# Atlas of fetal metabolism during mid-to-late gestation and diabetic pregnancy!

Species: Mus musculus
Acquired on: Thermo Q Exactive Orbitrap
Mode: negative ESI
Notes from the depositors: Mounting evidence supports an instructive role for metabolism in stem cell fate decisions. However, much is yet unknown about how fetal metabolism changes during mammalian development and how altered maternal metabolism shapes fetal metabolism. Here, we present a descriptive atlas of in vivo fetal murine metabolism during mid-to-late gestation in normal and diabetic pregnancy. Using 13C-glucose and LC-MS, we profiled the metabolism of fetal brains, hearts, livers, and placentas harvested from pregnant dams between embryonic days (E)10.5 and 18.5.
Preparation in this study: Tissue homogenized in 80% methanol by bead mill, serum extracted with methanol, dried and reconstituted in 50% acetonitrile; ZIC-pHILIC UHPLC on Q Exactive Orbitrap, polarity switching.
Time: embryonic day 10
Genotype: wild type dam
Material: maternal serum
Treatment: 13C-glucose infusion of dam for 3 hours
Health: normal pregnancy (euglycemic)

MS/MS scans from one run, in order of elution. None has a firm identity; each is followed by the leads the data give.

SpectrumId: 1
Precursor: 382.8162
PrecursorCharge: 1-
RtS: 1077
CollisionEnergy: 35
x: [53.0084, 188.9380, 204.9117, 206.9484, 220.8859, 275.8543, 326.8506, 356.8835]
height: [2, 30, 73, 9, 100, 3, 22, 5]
Likely inorganic or metal-containing ion. Confidence 0.80.

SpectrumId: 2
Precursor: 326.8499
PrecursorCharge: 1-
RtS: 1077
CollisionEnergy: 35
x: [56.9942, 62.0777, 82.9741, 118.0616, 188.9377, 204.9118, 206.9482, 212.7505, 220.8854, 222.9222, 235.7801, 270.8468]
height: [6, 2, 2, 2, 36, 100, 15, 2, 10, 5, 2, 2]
Likely inorganic or metal-containing ion. Confidence 0.80.

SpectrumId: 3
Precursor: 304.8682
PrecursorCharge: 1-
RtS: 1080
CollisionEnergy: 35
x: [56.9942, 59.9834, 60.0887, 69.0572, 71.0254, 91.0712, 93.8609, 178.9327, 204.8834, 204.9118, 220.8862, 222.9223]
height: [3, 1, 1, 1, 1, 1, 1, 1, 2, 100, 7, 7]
Likely inorganic or metal-containing ion. Confidence 0.80.

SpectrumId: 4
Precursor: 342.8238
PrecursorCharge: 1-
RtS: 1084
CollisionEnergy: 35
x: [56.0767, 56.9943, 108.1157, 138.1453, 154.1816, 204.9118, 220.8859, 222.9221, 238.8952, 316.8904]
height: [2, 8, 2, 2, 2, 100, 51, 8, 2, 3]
Likely inorganic or metal-containing ion. Confidence 0.80.

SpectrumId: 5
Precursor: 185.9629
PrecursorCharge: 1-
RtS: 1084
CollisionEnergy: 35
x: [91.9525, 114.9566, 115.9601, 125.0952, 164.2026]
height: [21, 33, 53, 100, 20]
Likely inorganic or metal-containing ion. This scan alone may not settle the call. Confidence 0.78.

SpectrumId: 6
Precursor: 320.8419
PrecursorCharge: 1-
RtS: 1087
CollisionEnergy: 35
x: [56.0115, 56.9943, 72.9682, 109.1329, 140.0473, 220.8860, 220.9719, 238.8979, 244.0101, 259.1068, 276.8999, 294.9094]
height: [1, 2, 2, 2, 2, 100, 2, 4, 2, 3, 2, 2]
Likely inorganic or metal-containing ion. Confidence 0.80.

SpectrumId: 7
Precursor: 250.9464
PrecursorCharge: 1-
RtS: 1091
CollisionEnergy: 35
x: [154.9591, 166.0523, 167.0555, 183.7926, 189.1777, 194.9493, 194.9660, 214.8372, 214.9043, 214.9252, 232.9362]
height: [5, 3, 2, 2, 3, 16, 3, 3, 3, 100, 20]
Likely inorganic or metal-containing ion. Confidence 0.80.

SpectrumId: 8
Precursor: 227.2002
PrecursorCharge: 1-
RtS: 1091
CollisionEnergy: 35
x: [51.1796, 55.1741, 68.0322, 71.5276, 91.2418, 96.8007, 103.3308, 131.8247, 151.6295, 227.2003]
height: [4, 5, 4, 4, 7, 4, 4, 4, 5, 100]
Ion formula probably C14H27O2-. This scan alone may not settle the call.

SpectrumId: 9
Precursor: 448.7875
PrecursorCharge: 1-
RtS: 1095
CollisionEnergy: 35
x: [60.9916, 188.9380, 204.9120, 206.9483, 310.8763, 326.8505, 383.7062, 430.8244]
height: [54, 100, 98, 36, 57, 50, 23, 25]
Likely inorganic or metal-containing ion. Confidence 0.80.

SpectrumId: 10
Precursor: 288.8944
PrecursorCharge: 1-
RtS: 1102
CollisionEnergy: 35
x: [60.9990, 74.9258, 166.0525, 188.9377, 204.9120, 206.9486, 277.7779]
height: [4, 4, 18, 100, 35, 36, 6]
Likely inorganic or metal-containing ion. Confidence 0.80.

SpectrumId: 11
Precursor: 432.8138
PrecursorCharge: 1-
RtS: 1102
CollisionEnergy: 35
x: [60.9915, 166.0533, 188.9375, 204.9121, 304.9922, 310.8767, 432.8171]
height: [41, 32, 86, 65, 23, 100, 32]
Likely inorganic or metal-containing ion. Confidence 0.80.

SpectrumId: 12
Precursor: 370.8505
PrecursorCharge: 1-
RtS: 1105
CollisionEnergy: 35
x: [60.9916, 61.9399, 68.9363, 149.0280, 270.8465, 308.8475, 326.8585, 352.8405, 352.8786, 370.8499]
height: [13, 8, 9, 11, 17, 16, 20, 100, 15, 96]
Likely inorganic or metal-containing ion. Confidence 0.80.

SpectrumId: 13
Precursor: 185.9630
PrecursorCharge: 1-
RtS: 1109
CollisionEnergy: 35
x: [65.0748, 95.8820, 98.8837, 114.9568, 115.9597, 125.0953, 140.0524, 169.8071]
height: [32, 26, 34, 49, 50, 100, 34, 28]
Likely inorganic or metal-containing ion. This scan alone may not settle the call. Confidence 0.78.

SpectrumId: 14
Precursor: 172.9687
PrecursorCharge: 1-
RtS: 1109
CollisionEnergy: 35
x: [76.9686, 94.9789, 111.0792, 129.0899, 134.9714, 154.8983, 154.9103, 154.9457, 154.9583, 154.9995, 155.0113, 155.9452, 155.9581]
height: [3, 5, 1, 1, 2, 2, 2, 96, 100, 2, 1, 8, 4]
Likely inorganic or metal-containing ion. Confidence 0.80. The spectrum may be mixed.

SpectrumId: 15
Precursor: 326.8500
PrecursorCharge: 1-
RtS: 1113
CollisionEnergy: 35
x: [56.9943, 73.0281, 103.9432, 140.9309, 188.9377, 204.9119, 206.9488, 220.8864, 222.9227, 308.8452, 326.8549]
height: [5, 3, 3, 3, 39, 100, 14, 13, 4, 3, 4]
Likely inorganic or metal-containing ion. Confidence 0.80.

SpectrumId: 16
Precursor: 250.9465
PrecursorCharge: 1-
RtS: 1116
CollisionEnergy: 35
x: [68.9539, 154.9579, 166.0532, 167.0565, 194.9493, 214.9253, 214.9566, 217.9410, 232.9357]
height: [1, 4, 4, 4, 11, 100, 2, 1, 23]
Likely inorganic or metal-containing ion. Confidence 0.80.

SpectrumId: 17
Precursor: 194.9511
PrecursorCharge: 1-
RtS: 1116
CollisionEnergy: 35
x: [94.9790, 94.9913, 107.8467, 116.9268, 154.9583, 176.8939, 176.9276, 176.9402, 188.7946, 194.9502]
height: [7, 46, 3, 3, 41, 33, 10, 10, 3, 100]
Likely inorganic or metal-containing ion. Confidence 0.80. The spectrum may be mixed.

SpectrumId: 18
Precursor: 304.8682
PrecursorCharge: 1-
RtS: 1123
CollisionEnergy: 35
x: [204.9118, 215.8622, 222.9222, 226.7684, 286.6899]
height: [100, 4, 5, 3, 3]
Likely inorganic or metal-containing ion. Confidence 0.65.

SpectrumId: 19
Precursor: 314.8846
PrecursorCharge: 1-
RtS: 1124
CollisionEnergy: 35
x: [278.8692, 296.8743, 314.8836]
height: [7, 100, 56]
Likely inorganic or metal-containing ion. This scan alone may not settle the call. Confidence 0.78.
